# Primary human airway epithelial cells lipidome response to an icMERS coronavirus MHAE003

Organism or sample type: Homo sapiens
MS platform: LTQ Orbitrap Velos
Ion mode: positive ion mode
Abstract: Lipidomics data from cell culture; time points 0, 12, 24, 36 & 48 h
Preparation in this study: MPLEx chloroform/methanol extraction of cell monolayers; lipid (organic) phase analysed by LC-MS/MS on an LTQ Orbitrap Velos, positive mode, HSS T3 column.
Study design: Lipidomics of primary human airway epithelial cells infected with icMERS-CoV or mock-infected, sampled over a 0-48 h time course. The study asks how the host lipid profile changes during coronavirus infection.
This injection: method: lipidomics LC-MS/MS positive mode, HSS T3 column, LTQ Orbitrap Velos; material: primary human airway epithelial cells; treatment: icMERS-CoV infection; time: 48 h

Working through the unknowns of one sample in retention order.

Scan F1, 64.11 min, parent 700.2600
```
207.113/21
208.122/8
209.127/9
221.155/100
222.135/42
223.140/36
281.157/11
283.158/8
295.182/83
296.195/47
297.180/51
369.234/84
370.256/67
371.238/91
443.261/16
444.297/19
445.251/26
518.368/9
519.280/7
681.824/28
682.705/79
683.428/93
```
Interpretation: Likely siloxane background ion. A better scan would help confirm this.

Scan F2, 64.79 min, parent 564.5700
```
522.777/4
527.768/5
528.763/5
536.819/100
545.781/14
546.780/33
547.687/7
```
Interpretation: Composition C37H74NO2+; not identified further. A better scan would help confirm this.

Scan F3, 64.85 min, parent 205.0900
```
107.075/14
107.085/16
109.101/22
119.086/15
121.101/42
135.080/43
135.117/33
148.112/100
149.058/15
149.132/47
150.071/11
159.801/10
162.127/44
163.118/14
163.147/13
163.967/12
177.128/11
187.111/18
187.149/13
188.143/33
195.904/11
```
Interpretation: Fragments with one fitting formula: 109.101 C8H13+. Formula: undetermined. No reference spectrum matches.

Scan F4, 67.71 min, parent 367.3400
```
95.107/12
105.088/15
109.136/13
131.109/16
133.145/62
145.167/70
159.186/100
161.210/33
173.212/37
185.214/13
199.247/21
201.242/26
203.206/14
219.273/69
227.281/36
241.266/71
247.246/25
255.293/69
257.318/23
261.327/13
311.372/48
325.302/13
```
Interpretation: Fragments with one fitting formula: 159.186 C9H23N2+, 133.145 C5H17N4+. Formula: undetermined. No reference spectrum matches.

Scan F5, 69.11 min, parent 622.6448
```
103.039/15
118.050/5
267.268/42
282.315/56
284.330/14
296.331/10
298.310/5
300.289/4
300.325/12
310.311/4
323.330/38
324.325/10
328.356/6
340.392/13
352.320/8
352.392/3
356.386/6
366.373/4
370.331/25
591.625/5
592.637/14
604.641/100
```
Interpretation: Neutral losses: CH2O to 592.637. Ion C41H84NO2+, likely [M+H]+ of C41H83NO2; structure open.

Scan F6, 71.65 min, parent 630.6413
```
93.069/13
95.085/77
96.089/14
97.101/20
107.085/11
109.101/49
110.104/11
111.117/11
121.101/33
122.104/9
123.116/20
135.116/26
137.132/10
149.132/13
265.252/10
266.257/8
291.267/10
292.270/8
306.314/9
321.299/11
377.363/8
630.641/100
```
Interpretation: Fragments with one fitting formula: 121.101 C9H13+, 109.101 C8H13+, 95.085 C7H11+. Formula: undetermined. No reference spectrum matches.

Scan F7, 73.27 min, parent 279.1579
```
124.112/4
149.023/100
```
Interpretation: Ion C16H23O4+, likely [M+H]+ of C16H22O4; structure open.
Structure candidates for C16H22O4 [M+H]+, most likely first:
Diisobutyl phthalate, CC(C)COC(=O)c1ccccc1C(=O)OCC(C)C: 13%
Octyl hydrogen phthalate, CCCCCCCCOC(=O)c1ccccc1C(=O)O: 6%
Dibutyl phthalate, CCCCOC(=O)c1ccccc1C(=O)OCCCC: 6%
not listed: 75%

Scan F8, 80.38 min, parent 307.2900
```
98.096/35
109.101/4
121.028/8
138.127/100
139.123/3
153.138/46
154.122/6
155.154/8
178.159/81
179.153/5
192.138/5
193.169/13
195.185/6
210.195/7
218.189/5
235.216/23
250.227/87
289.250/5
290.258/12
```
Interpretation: Fragments with one fitting formula: 98.096 C6H12N+. Formula: undetermined. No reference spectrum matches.

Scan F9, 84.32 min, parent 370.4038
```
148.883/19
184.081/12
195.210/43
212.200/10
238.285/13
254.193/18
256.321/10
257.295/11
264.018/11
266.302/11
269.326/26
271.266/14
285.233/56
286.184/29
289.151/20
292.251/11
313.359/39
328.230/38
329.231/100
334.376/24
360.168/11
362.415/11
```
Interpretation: Composition C24H52NO+; not identified further. A better scan would help confirm this. Much of the strong signal is not assigned to this ion.

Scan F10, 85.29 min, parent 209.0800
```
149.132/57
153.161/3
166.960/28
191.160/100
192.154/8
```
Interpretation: Best ion formula, uncertain: C11H13O4+. Much of the strong signal is not assigned to this ion.

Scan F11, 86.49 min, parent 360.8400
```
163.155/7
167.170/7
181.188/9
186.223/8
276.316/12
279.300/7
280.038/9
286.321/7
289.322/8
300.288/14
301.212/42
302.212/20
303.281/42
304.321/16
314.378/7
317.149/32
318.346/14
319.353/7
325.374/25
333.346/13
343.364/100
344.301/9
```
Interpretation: Likely inorganic or metal-containing ion. A better scan would help confirm this.

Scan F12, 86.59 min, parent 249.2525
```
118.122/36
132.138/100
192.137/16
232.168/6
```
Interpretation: Fragments with one fitting formula: 132.138 C7H18NO+, 118.122 C6H16NO+. Formula: undetermined. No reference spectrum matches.
